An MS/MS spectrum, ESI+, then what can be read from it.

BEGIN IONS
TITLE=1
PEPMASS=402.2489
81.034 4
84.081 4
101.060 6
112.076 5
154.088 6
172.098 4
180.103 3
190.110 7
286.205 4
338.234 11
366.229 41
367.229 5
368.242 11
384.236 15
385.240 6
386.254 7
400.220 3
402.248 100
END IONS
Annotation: Tentative composition C20H36NO7+. (p = 0.83). tR 3.2 min.
Fragment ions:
- 402.248 C20H36NO7+ (precursor)
- 366.229 C20H32NO5+
- 338.234 C19H32NO4+
- 180.103 C10H14NO2+
- 172.098 C8H14NO3+
- 112.076 C6H10NO+
- 101.060 C5H9O2+
- 84.081 C5H10N+
- 81.034 C5H5O+

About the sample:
Sample origin: Ceratotherium simum simum
Instrument: maXis
Preparation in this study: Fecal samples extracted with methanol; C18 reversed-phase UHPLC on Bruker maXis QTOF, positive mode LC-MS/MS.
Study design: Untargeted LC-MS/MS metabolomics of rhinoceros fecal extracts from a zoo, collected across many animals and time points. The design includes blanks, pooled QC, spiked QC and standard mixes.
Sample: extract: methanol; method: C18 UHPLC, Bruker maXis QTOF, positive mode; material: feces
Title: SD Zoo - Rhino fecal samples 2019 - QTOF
